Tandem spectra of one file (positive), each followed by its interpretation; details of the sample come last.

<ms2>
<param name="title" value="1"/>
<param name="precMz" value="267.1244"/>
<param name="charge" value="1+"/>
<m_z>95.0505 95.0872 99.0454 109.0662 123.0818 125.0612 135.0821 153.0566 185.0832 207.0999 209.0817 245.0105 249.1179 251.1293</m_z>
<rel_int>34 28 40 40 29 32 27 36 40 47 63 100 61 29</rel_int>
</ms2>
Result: No confident match or formula. RT 86 s.

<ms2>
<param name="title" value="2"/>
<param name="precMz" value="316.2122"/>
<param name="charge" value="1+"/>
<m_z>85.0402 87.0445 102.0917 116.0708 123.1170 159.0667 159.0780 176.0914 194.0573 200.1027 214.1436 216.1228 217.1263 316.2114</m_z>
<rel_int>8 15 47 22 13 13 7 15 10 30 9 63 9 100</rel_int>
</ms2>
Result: Tentatively COC(=O)CCC(=O)OCCN1C(C)(C)CC(O)CC1(C)C or a related isomer (C16H29NO5, [M+H]+). RT 87 s.
Structure candidates for C16H29NO5 [M+H]+, most likely first: COC(=O)CCC(=O)OCCN1C(C)(C)CC(O)CC1(C)C 0.35; C=C(CC(=O)OC)OOCCN1C(C)(C)CC(O)CC1(C)C 0.05; not listed 0.60
Annotated peaks: 87.0445: C4H7O2+; 102.0917: C5H12NO+; 116.0708: C5H10NO2+; 123.1170: C9H15+; 176.0914: C7H14NO4+; 214.1436: C11H20NO3+; 216.1228: C10H18NO4+; 316.2114: C16H30NO5+ precursor

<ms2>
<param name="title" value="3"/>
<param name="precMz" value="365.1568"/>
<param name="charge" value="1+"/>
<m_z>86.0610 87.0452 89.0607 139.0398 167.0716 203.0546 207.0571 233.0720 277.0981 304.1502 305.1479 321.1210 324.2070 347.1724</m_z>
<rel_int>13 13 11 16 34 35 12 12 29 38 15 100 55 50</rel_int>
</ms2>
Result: Fragments with one fitting formula: 139.0398 C7H7O3+. RT 87 s.

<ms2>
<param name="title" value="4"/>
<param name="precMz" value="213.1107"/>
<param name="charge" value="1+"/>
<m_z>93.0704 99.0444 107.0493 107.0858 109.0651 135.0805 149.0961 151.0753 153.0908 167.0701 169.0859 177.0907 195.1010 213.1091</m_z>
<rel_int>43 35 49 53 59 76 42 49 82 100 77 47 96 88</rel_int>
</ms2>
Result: Neutral losses: H2O to 195.1010, 2 H2O to 177.0907, C2H6O to 167.0701, C2H4O2 to 153.0908. Fragments with one fitting formula: 109.0651 C7H9O+, 107.0858 C8H11+, 107.0493 C7H7O+, 99.0444 C5H7O2+, 93.0704 C7H9+. RT 88 s.

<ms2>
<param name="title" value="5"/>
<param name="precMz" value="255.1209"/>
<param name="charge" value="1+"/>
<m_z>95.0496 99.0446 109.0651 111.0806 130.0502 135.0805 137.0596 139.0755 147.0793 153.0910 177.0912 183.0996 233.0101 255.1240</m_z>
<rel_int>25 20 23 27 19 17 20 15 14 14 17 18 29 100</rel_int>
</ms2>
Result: Fragments with one fitting formula: 111.0806 C7H11O+, 99.0446 C5H7O2+. RT 89 s.

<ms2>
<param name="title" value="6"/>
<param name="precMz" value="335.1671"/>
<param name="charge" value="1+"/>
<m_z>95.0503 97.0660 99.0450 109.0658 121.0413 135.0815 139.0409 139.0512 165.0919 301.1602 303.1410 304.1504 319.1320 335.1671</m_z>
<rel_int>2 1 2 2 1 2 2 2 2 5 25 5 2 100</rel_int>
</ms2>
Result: Best ion formula, uncertain: C13H28NaO8+. RT 89 s.
Structure candidates for C13H28O8 [M+Na]+, most likely first: COC(OC)C(CO)(CO)CC(CO)(CO)C(OC)OC 0.14; not listed 0.86
Annotated peaks: 99.0450: C5H7O2+; 109.0658: C7H9O+; 165.0919: C10H13O2+; 303.1410: C12H24NaO7+ (loss of CH4O); 335.1671: C13H28NaO8+ precursor

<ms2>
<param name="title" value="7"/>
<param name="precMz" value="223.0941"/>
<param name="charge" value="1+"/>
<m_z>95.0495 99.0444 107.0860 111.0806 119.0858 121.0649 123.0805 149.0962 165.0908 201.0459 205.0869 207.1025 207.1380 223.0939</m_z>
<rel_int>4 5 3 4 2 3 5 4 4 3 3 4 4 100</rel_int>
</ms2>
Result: Likely formula C10H16O4 ([M+Na]+, ion C10H16NaO4+). RT 90 s.
Annotated peaks: 95.0495: C6H7O+; 99.0444: C5H7O2+; 107.0860: C8H11+; 111.0806: C7H11O+; 119.0858: C9H11+; 121.0649: C8H9O+; 149.0962: C10H13O+ (loss of H3NaO3); 165.0908: C10H13O2+ (loss of H3NaO2); 223.0939: C10H16NaO4+ precursor

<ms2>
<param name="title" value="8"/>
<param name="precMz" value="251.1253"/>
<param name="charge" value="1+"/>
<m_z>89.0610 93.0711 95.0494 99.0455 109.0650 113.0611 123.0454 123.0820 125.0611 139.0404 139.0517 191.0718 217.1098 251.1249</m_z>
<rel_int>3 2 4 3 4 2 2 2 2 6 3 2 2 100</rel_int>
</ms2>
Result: Likely formula C12H20O4 ([M+Na]+, ion C12H20NaO4+). RT 91 s.

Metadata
Listed for the study as a whole: Homo sapiens, environmental samples
Instrument: Orbitrap (Q-Exactive)
Study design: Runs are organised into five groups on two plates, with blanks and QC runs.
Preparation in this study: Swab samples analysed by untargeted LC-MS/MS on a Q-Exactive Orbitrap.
Material: swab
